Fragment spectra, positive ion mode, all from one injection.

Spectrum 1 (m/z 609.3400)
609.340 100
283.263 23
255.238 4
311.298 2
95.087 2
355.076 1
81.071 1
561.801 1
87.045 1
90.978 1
Ion formula probably C34H50NaO8+. This scan alone may not settle the call. RT 7.2 min.

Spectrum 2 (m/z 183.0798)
105.034 100 C7H5O+ (loss of C6H6)
160.977 34
130.967 32
183.083 21 C13H11O+ precursor
117.980 14
113.964 10
106.038 9
131.974 8
89.941 7
121.966 7
[M+H]+ of C13H10O; best candidate, uncertain: Benzophenone, O=C(c1ccccc1)c1ccccc1. RT 7.2 min.
Possible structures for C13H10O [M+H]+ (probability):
- Benzophenone, O=C(c1ccccc1)c1ccccc1 65%
- 1-phenylhepta-3,5-diyn-1-one, CC#CC#CCC(=O)c1ccccc1 6%
- something else 29%

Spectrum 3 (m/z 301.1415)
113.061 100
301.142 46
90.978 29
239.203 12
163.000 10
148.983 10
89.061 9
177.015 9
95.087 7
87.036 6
Ion formula probably C16H22NaO4+. Another ion of the same compound would help confirm this. RT 7.2 min.

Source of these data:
Acquired on: Q-Exactive
Sample metadata: run type: pooled QC; method: Q-Exactive LC-MS/MS
Project: 3D-Maize I
Keywords: Maize, Metabolomics, LC-MS/MS
MassIVE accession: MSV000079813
